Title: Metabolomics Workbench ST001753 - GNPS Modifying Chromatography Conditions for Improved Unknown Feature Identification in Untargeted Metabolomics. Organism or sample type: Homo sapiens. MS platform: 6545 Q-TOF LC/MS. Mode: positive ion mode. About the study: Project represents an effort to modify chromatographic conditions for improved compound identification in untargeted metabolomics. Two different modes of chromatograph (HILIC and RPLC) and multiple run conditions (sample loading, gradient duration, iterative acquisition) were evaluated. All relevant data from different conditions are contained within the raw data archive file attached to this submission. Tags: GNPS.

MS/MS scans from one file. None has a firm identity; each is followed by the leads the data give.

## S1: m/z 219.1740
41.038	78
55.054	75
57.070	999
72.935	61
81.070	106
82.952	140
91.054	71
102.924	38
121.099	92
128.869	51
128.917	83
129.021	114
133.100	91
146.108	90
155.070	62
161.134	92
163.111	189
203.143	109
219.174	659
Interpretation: Ion C15H23O+, likely [M+H]+ of C15H22O; structure open. (p = 0.81).
Peak formulas, by exact mass: m/z 41.038 C3H5+; m/z 55.054 C4H7+; m/z 57.070 C4H9+; m/z 81.070 C6H9+; m/z 91.054 C7H7+; m/z 133.100 C10H13+ loss of C5H10O; m/z 163.111 C11H15O+ loss of C4H8; m/z 203.143 C14H19O+ loss of CH4; m/z 219.174 precursor

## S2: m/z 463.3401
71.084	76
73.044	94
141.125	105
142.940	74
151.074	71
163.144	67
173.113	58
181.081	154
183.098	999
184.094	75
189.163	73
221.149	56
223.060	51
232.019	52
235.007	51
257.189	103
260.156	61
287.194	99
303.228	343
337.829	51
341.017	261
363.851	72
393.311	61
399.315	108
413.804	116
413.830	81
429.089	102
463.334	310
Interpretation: Tentative composition C28H47O5+. Some main peaks are unassigned, so the spectrum may be mixed.

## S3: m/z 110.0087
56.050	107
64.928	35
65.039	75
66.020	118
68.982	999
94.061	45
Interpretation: Precursor loses CO2 to 66.020.

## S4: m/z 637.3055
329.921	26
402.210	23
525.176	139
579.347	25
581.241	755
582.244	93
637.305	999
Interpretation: Precursor loses C4H8 to 581.241. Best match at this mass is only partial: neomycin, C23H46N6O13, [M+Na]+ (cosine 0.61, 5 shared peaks).

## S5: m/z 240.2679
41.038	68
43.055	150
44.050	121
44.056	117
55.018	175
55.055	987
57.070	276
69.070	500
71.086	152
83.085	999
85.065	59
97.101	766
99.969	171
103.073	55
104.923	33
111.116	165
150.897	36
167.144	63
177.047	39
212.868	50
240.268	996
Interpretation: Ion C16H34N+, likely [M+H]+ of C16H33N; structure open. (p = 0.89).
Peak formulas, by exact mass: m/z 41.038 C3H5+; m/z 43.055 C3H7+; m/z 44.050 C2H6N+; m/z 55.055 C4H7+; m/z 57.070 C4H9+; m/z 69.070 C5H9+; m/z 71.086 C5H11+; m/z 83.085 C6H11+; m/z 97.101 C7H13+; m/z 111.116 C8H15+; m/z 240.268 precursor
Structure candidates for C16H33N [M+H]+, most likely first: 0.36 2-decyl-6-methylpiperidine, CCCCCCCCCCC1CCCC(C)N1; 0.09 hexadec-7-en-1-amine, CCCCCCCCC=CCCCCCCN; 0.55 other

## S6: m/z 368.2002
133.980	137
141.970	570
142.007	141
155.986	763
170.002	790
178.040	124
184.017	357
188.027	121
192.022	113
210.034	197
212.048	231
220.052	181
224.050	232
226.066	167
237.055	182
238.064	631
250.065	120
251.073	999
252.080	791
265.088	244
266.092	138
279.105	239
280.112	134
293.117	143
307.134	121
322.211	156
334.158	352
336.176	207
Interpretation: Candidate ion formulas, none certain: C18H30N3O3S+ (92% of fragment height).

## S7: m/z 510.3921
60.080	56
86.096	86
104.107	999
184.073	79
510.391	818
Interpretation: Ion C26H57NO6P+, likely [M+H]+ of C26H56NO6P; structure open. (p = 0.96).
Peak formulas, by exact mass: m/z 60.080 C3H10N+; m/z 86.096 C5H12N+; m/z 104.107 C5H14NO+; m/z 184.073 C5H15NO4P+; m/z 510.391 precursor

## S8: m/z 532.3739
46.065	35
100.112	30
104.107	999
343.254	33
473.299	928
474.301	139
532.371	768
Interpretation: Probably LPC O-18:0, C26H56NO6P, as [M+Na]+. (p = 0.82).
Peak formulas, by exact mass: m/z 104.107 C5H14NO+; m/z 473.299 C23H47NaO6P+ loss of C3H9N; m/z 532.371 precursor

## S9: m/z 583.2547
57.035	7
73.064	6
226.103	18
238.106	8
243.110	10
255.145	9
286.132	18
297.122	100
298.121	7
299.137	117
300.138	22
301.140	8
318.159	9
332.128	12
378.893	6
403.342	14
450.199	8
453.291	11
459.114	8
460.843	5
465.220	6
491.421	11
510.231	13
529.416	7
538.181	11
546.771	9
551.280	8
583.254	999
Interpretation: Ion C33H35N4O6+, likely [M+H]+ of C33H34N4O6; structure open. (p = 0.74).
Peak formulas, by exact mass: m/z 226.103 C6H16N3O6+; m/z 238.106 C12H16NO4+; m/z 255.145 C11H19N4O3+; m/z 286.132 C19H16N3+; m/z 297.122 C17H17N2O3+; m/z 299.137 C17H19N2O3+; m/z 318.159 C20H20N3O+; m/z 332.128 C21H18NO3+; m/z 450.199 C25H28N3O5+; m/z 583.254 precursor
Structure candidates for C33H34N4O6 [M+H]+, most likely first: 0.15 C=CC1=C(C)C(=O)NC1=Cc1[nH]c(Cc2[nH]c3c(c2CCC(=O)O)C(C)C2=C(C=C)C(=O)NC2=C3)c(CCC(=O)O)c1C; 0.85 other

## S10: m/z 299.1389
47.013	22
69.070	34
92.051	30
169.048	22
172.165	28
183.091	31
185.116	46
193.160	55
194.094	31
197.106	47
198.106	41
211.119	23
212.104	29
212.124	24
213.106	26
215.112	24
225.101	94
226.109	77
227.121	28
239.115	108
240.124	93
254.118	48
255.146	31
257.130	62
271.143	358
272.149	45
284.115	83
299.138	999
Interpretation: Ion C17H19N2O3+, likely [M+H]+ of C17H18N2O3; structure open. (p = 0.80).
Peak formulas, by exact mass: m/z 47.013 CH3O2+; m/z 69.070 C5H9+; m/z 183.091 C12H11N2+; m/z 197.106 C13H13N2+; m/z 225.101 C14H13N2O+ loss of C3H6O2; m/z 226.109 C14H14N2O+•; m/z 240.124 C15H16N2O+•; m/z 254.118 C16H16NO2+ loss of CH3NO; m/z 271.143 C16H19N2O2+ loss of CO; m/z 284.115 C16H16N2O3+•; m/z 299.138 precursor

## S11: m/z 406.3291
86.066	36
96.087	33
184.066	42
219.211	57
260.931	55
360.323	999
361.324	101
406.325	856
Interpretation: Precursor loses CH2O2 to 360.323. Candidate ion formulas, none certain: C20H44N3O5+ (43% of fragment height).

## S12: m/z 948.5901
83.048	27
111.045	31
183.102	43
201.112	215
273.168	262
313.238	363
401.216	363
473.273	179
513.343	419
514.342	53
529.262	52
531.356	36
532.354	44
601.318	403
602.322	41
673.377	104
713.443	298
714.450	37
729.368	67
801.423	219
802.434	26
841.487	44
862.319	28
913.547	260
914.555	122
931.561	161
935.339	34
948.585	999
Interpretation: Precursor loses NH3 to 931.561.

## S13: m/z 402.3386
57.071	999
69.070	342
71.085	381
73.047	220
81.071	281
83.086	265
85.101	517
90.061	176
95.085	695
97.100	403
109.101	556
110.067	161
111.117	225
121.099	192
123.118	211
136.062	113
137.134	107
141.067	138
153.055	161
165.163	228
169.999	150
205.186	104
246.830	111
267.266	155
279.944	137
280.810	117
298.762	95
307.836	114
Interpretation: Fragments with one fitting formula: 165.163 C12H21+, 153.055 C8H9O3+, 123.118 C9H15+, 111.117 C8H15+, 109.101 C8H13+, 97.100 C7H13+, 95.085 C7H11+, 85.101 C6H13+, 83.086 C6H11+, 71.085 C5H11+, 69.070 C5H9+, 57.071 C4H9+. Candidate ion formulas, none certain: C26H44NO2+ (69% of fragment height).

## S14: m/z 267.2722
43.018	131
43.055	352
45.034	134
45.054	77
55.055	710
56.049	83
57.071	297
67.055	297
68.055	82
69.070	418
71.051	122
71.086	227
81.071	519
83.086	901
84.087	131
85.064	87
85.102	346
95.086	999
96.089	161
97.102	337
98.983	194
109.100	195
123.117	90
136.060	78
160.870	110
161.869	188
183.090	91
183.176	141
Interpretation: Fragments with one fitting formula: 67.055 C5H7+, 57.071 C4H9+, 56.049 C3H6N+, 55.055 C4H7+, 45.034 C2H5O+, 43.055 C3H7+, 43.018 C2H3O+.

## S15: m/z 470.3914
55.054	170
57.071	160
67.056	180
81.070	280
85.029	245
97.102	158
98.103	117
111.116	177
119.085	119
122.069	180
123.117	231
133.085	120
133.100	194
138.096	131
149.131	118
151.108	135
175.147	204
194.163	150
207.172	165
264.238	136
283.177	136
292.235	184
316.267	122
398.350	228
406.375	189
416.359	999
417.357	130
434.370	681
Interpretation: Precursor loses 2 H2O to 434.370, 3 H2O to 416.359, CH2O2 + H2O to 406.375. Fragments with one fitting formula: 133.100 C10H13+, 123.117 C9H15+, 119.085 C9H11+, 111.116 C8H15+, 85.029 C4H5O2+, 81.070 C6H9+, 55.054 C4H7+.

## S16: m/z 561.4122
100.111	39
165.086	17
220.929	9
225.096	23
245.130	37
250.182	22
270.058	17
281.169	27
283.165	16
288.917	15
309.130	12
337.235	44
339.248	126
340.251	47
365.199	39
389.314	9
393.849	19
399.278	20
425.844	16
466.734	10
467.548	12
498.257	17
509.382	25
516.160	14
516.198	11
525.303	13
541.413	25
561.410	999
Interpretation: Fragments with one fitting formula: 100.111 C6H14N+.

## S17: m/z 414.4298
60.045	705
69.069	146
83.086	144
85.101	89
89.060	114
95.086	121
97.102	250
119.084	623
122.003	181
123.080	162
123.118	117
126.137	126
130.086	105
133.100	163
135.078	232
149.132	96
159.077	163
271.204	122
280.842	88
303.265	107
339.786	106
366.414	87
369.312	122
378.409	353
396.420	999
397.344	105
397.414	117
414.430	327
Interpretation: Tentative composition C26H56NO2+.

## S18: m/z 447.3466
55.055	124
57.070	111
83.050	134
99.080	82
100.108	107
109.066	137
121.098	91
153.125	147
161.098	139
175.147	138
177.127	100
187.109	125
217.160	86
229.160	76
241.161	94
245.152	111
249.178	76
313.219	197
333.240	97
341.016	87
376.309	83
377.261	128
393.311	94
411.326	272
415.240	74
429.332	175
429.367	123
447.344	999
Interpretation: Ion formula C28H47O4+; adduct and structure open.

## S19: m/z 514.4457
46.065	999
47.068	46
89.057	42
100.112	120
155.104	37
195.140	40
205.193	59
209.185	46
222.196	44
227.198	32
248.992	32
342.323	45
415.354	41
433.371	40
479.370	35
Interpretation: Fragments with one fitting formula: 100.112 C6H14N+, 46.065 C2H8N+. Candidate ion formulas, none certain: C30H60NO5+ (36% of fragment height).
